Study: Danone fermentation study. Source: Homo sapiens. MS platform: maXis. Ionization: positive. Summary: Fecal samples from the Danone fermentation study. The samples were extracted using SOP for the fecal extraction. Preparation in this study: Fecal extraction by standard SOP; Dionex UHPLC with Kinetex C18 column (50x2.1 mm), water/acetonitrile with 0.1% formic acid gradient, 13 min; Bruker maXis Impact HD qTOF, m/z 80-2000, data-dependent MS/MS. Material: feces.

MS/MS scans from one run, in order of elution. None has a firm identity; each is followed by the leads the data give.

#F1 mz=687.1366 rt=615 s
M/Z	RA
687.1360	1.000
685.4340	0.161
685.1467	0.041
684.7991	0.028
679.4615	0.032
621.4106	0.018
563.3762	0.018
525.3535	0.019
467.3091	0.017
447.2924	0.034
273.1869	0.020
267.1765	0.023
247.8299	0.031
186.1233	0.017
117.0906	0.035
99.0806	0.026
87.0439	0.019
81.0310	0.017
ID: Low-mass fragments fit 99.0806 C6H11O+, 87.0439 C4H7O2+.

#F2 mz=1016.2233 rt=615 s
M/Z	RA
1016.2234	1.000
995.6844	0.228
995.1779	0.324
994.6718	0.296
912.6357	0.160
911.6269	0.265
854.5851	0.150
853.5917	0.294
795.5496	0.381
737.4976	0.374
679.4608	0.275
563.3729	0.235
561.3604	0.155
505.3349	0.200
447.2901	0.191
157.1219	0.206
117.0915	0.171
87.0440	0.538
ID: Low-mass fragments fit 117.0915 C6H13O2+, 87.0440 C4H7O2+.

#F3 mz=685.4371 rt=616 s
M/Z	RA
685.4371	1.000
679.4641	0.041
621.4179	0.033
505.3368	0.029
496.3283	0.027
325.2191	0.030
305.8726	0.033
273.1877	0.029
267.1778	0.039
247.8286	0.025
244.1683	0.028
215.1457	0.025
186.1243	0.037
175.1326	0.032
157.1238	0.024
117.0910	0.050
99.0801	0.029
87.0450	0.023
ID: Tentative composition C42H63NaO4P+. Another ion of the same compound would help confirm this.

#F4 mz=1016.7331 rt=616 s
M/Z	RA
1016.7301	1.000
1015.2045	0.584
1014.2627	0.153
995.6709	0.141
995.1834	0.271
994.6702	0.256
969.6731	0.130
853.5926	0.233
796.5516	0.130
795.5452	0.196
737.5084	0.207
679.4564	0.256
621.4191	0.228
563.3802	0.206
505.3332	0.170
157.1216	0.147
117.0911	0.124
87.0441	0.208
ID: Low-mass fragments fit 117.0911 C6H13O2+, 87.0441 C4H7O2+.

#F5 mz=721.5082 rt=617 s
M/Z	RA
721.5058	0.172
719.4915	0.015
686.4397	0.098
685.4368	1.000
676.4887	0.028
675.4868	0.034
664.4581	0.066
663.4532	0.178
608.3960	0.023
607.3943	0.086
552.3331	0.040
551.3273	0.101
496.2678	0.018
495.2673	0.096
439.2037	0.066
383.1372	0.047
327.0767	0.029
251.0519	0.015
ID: Tentative composition C44H70N2O4P+. Another ion of the same compound would help confirm this. Some main peaks are unassigned, so the spectrum may be mixed.

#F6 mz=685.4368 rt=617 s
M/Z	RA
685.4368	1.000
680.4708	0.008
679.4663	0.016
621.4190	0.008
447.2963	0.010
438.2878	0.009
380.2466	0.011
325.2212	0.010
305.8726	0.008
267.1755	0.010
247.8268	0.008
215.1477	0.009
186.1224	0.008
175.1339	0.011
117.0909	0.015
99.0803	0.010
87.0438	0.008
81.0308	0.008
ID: Tentative composition C42H63NaO4P+. Another ion of the same compound would help confirm this.

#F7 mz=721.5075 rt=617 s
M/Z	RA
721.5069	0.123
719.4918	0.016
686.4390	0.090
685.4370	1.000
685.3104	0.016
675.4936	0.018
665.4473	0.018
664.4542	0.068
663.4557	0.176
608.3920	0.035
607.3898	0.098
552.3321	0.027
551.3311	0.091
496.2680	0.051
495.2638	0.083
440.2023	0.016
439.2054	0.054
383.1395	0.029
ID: Tentative composition C44H70N2O4P+. Another ion of the same compound would help confirm this. Some main peaks are unassigned, so the spectrum may be mixed.

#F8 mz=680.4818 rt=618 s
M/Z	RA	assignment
677.4117	0.137
664.4587	0.428
663.4559	1.000	C42H64O4P+ loss of NH3
608.3914	0.151
607.3911	0.287	C38H56O4P+ loss of C4H11N
552.3354	0.157
551.3294	0.555	C34H48O4P+
496.2713	0.170
495.2665	0.529	C30H40O4P+
467.3099	0.158
447.2950	0.235
439.2055	0.340
389.2552	0.156
383.1423	0.239	C22H24O4P+
365.1357	0.295
327.0764	0.152	C18H16O4P+
247.8293	0.139
117.0903	0.231
ID: [M+NH4]+ of C42H63O4P, probably Tris(2,4-di-tert-butylphenyl)phosphate, CC(C)(C)c1ccc(OP(=O)(Oc2ccc(C(C)(C)C)cc2C(C)(C)C)Oc2ccc(C(C)(C)C)cc2C(C)(C)C)c(C(C)(C)C)c1.
Candidates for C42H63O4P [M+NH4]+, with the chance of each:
- Tris(2,4-di-tert-butylphenyl)phosphate, CC(C)(C)c1ccc(OP(=O)(Oc2ccc(C(C)(C)C)cc2C(C)(C)C)Oc2ccc(C(C)(C)C)cc2C(C)(C)C)c(C(C)(C)C)c1 (76%)
- something else (24%)

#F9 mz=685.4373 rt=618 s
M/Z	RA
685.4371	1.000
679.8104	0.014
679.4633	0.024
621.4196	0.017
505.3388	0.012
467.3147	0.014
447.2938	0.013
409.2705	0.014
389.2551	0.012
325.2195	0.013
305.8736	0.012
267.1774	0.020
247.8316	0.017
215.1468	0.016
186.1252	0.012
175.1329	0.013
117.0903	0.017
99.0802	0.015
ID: Tentative composition C42H63NaO4P+. Another ion of the same compound would help confirm this.

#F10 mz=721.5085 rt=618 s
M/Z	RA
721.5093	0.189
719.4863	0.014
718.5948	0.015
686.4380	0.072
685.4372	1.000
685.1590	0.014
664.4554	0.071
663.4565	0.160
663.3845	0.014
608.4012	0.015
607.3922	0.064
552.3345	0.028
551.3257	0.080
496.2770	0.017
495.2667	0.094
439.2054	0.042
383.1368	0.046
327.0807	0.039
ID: Tentative composition C44H70N2O4P+. Another ion of the same compound would help confirm this. Some main peaks are unassigned, so the spectrum may be mixed.

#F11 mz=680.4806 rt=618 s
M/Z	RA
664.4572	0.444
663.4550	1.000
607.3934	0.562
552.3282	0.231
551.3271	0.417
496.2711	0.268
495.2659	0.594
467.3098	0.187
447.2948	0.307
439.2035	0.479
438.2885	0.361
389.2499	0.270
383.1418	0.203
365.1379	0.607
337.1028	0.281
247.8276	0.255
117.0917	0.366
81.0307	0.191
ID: Tentative composition C42H67NO4P+. This scan alone may not settle the call.

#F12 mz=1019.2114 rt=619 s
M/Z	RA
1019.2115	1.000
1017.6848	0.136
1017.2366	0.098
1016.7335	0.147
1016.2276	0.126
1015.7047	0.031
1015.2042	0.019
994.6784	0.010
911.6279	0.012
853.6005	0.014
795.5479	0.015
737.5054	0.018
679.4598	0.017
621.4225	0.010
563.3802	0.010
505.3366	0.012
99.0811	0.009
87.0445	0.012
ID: Low-mass fragments fit 99.0811 C6H11O+, 87.0445 C4H7O2+.

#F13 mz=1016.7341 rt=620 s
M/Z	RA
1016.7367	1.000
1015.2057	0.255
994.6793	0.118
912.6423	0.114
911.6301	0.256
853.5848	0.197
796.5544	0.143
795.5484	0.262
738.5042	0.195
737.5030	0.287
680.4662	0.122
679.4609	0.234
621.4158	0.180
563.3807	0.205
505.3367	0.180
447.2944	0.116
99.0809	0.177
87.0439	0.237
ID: Low-mass fragments fit 99.0809 C6H11O+, 87.0439 C4H7O2+.

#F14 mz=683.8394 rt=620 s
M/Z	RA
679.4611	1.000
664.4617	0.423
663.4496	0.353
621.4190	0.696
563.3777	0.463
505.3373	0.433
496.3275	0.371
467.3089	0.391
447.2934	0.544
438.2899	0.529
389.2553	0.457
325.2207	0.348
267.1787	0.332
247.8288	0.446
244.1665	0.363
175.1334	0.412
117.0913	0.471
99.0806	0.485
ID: Low-mass fragments fit 117.0913 C6H13O2+, 99.0806 C6H11O+.

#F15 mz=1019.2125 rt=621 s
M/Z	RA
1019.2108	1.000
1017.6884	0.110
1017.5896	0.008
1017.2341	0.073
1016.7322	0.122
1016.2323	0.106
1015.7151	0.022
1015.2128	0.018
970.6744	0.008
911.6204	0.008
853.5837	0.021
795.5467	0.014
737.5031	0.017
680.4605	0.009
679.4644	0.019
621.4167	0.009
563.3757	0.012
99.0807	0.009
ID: Low-mass fragments fit 99.0807 C6H11O+.

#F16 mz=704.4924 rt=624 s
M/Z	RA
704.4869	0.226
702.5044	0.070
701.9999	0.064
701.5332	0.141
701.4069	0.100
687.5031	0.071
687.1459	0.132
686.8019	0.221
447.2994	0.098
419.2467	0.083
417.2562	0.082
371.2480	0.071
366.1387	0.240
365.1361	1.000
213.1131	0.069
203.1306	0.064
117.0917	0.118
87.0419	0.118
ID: Low-mass fragments fit 117.0917 C6H13O2+.

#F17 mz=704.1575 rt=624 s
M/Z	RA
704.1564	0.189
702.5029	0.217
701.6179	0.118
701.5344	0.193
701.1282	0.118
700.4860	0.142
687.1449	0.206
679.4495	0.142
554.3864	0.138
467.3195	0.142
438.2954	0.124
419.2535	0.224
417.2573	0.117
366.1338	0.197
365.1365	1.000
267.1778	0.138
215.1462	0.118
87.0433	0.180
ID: Low-mass fragments fit 87.0433 C4H7O2+.

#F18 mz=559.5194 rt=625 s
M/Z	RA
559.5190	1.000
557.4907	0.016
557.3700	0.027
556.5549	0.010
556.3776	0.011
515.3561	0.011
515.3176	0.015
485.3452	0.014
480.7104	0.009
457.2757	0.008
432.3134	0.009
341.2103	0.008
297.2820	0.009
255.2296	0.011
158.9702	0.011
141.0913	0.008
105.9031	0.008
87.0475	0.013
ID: Tentative composition C34H68N2NaO2+. Another ion of the same compound would help confirm this.

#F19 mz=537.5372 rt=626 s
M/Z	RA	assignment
537.5374	0.555	C34H69N2O2+ precursor
535.3192	0.023
490.8137	0.016
439.7563	0.026
409.2819	0.019
388.7492	0.016
300.3095	0.034
299.3055	0.176	C18H39N2O+
293.1501	0.024
284.2772	0.021
283.2822	0.254
282.2786	1.000	C18H36NO+
282.2374	0.049
282.1625	0.033
281.2939	0.146	C18H37N2+
278.2148	0.026
142.9355	0.018
115.9623	0.017
ID: Tentatively N-[2-(hexadecanoylamino)ethyl]hexadecanamide, CCCCCCCCCCCCCCCC(=O)NCCNC(=O)CCCCCCCCCCCCCCC or a related isomer (C34H68N2O2, [M+H]+). This scan alone may not settle the call.
Candidates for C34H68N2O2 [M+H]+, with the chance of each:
- N-[2-(hexadecanoylamino)ethyl]hexadecanamide, CCCCCCCCCCCCCCCC(=O)NCCNC(=O)CCCCCCCCCCCCCCC (70%)
- something else (30%)

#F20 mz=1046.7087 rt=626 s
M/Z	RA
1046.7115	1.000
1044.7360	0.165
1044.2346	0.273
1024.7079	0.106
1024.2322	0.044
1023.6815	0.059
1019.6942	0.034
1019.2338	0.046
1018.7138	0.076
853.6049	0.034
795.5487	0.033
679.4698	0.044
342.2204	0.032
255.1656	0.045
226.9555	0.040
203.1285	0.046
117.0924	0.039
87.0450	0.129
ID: Mass differences fit HCN to 1019.6942, CO to 1018.7138.

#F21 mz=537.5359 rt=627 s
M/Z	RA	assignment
537.5350	0.605	C34H69N2O2+ precursor
520.5236	0.013
444.3856	0.017
310.3067	0.011
300.3098	0.054
299.3056	0.269	C18H39N2O+
284.2907	0.034
283.2820	0.247
282.2802	1.000	C18H36NO+
282.1784	0.010
281.2950	0.185	C18H37N2+
274.9942	0.012
259.1320	0.010
254.2516	0.022
170.8589	0.010
141.1127	0.012
116.8619	0.013
85.0592	0.013
ID: Tentatively N-[2-(hexadecanoylamino)ethyl]hexadecanamide, CCCCCCCCCCCCCCCC(=O)NCCNC(=O)CCCCCCCCCCCCCCC or a related isomer (C34H68N2O2, [M+H]+). This scan alone may not settle the call.
Candidates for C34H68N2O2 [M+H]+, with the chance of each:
- N-[2-(hexadecanoylamino)ethyl]hexadecanamide, CCCCCCCCCCCCCCCC(=O)NCCNC(=O)CCCCCCCCCCCCCCC (70%)
- something else (30%)

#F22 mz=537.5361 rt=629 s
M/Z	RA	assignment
537.5358	1.000	C34H69N2O2+ precursor
301.3082	0.011
300.3084	0.082
299.3058	0.283	C18H39N2O+
284.2841	0.022
283.2836	0.225
282.2792	0.973	C18H36NO+
281.2951	0.198	C18H37N2+
281.2559	0.012
254.2462	0.019
ID: Tentatively N-[2-(hexadecanoylamino)ethyl]hexadecanamide, CCCCCCCCCCCCCCCC(=O)NCCNC(=O)CCCCCCCCCCCCCCC or a related isomer (C34H68N2O2, [M+H]+). Class: Fatty Acyls.
Candidates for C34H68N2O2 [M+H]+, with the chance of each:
- N-[2-(hexadecanoylamino)ethyl]hexadecanamide, CCCCCCCCCCCCCCCC(=O)NCCNC(=O)CCCCCCCCCCCCCCC (68%)
- something else (32%)

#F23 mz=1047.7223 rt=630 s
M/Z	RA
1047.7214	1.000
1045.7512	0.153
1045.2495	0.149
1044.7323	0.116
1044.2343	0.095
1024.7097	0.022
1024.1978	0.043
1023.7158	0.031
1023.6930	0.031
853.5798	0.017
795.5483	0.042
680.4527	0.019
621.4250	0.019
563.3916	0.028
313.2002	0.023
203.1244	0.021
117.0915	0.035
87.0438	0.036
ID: Low-mass fragments fit 117.0915 C6H13O2+, 87.0438 C4H7O2+.

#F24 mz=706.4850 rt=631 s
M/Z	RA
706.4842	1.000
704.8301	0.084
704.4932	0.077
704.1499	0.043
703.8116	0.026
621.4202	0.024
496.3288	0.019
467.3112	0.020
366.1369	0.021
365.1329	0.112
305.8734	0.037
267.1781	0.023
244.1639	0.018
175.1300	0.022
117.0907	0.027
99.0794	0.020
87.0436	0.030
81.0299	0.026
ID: Low-mass fragments fit 87.0436 C4H7O2+.

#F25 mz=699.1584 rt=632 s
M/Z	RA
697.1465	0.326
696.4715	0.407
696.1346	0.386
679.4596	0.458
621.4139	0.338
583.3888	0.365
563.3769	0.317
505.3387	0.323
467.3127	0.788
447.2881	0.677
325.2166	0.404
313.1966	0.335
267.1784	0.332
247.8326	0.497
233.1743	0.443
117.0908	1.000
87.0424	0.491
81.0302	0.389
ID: Not annotated.
